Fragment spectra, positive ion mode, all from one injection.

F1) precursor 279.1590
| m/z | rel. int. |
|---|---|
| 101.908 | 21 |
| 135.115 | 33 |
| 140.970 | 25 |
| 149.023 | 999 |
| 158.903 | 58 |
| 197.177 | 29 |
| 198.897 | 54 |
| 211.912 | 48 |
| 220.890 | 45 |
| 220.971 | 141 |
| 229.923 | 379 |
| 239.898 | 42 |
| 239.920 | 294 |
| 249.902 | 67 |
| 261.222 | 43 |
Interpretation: Ion C16H23O4+, likely [M+H]+ of C16H22O4; structure open. This scan alone may not settle the call. RT = 3 s.
Annotated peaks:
- m/z 149.023 C8H5O3+

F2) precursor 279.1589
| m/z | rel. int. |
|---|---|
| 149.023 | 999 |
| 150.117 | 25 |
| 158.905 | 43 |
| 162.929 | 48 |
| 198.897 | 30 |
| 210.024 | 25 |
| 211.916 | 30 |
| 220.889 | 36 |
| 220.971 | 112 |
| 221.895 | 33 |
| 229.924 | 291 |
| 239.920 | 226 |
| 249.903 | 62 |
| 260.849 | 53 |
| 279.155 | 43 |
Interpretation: Ion C16H23O4+, likely [M+H]+ of C16H22O4; structure open. Class: Benzene and substituted derivatives. This scan alone may not settle the call. RT = 15 s.
Annotated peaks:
- m/z 149.023 C8H5O3+

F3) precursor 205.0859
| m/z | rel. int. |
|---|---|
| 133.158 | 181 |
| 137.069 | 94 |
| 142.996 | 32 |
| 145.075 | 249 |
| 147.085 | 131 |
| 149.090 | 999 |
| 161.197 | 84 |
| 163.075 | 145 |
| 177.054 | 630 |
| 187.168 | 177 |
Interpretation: Tentative composition C12H13O3+. This scan alone may not settle the call. Some main peaks are unassigned, so the spectrum may be mixed. RT = 22 s

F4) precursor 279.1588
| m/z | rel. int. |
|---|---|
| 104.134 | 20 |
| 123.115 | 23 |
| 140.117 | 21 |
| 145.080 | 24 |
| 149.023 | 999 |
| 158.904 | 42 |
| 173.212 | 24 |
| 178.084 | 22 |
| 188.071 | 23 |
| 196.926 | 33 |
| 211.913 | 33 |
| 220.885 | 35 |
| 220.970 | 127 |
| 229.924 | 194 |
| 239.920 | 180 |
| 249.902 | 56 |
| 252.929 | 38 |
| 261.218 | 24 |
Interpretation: Ion C16H23O4+, likely [M+H]+ of C16H22O4; structure open. Class: Benzene and substituted derivatives. This scan alone may not settle the call. RT = 39 s.
Annotated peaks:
- m/z 149.023 C8H5O3+

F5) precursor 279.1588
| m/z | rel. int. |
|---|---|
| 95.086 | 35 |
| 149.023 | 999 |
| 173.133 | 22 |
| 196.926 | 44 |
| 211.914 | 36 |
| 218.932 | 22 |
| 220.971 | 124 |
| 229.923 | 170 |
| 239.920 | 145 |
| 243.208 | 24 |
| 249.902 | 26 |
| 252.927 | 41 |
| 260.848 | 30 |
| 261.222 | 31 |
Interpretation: Ion C16H23O4+, likely [M+H]+ of C16H22O4; structure open. This scan alone may not settle the call. RT = 51 s.
Annotated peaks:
- m/z 149.023 C8H5O3+

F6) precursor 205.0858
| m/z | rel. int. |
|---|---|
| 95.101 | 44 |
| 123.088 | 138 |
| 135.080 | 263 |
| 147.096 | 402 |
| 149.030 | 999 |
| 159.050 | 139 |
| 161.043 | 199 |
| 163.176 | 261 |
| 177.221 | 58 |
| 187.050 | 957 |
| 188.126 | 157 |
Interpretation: Tentative composition C12H13O3+. This scan alone may not settle the call. Some main peaks are unassigned, so the spectrum may be mixed. RT = 58 s

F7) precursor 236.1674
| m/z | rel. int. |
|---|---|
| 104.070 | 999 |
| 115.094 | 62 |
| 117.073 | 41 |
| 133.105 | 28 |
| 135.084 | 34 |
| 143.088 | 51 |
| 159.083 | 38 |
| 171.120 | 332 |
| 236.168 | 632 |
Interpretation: Candidate ion formulas, none certain: C11H26NO2S+ (82% of fragment height). If right, neutral C11H25NO2S, [M+H]+. If C11H26NO2S+: main product ions: 171.120 C10H19S+, 143.088 C8H15S+, 117.073 C6H13S+, 104.070 C4H10NO2+. RT = 58 s

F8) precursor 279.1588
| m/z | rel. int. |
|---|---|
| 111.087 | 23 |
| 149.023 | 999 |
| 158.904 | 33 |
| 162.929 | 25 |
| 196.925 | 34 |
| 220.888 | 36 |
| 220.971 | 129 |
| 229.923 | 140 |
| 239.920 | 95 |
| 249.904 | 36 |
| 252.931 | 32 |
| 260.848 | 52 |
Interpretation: Ion C16H23O4+, likely [M+H]+ of C16H22O4; structure open. Class: Benzene and substituted derivatives. This scan alone may not settle the call. RT = 62 s.
Annotated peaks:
- m/z 149.023 C8H5O3+

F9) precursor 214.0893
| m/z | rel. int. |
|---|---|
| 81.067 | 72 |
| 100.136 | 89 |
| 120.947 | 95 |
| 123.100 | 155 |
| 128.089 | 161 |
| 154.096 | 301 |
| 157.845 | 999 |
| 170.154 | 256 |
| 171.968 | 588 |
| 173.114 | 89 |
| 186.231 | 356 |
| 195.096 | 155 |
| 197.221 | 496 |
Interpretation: Neutral losses: C3H2O3 to 128.089. RT = 67 s

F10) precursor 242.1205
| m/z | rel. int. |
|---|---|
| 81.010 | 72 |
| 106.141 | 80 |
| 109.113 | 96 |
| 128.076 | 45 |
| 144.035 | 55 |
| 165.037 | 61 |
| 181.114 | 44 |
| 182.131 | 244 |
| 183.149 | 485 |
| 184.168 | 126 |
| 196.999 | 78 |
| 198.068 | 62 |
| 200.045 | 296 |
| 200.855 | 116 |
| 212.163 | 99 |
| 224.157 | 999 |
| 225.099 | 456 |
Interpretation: Tentative composition C12H20NO2S+. Some main peaks are unassigned, so the spectrum may be mixed. RT = 69 s

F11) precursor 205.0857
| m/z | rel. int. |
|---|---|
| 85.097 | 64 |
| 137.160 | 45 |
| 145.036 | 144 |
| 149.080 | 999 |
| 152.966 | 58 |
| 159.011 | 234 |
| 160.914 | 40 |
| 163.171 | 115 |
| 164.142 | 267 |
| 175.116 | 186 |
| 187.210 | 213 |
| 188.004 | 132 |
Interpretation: Tentative composition C12H13O3+. This scan alone may not settle the call. Some main peaks are unassigned, so the spectrum may be mixed. RT = 80 s

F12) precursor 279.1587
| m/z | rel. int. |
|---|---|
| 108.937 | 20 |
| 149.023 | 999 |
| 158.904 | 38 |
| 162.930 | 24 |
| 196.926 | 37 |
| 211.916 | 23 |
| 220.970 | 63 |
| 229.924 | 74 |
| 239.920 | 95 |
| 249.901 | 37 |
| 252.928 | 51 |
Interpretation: Ion C16H23O4+, likely [M+H]+ of C16H22O4; structure open. This scan alone may not settle the call. RT = 86 s.
Annotated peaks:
- m/z 149.023 C8H5O3+

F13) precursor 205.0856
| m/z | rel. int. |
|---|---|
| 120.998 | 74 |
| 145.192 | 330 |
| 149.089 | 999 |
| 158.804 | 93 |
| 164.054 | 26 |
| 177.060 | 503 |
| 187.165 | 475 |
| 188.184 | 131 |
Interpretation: Tentative composition C12H13O3+. This scan alone may not settle the call. Some main peaks are unassigned, so the spectrum may be mixed. RT = 92 s

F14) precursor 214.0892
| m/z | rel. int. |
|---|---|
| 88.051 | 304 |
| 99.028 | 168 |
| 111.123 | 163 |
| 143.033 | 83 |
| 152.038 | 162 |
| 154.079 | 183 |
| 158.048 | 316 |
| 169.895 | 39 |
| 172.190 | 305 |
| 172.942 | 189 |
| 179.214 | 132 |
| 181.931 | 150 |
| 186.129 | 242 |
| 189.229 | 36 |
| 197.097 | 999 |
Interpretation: Tentative composition C10H16NO2S+. This scan alone may not settle the call. Some main peaks are unassigned, so the spectrum may be mixed. RT = 105 s

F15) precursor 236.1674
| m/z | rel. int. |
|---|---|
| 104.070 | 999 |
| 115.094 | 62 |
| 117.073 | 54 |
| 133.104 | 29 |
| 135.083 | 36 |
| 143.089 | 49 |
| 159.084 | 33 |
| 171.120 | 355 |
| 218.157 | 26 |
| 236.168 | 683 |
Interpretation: Candidate ion formulas, none certain: C11H26NO2S+ (79% of fragment height). If right, neutral C11H25NO2S, [M+H]+. If C11H26NO2S+: peaks explained: 171.120 C10H19S+, 143.089 C8H15S+, 117.073 C6H13S+, 104.070 C4H10NO2+. RT = 107 s

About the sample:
Acquired on: LTQ Velos ETD
Sample: method: lipidomics LC-MS/MS positive mode; run type: pooled QC
Data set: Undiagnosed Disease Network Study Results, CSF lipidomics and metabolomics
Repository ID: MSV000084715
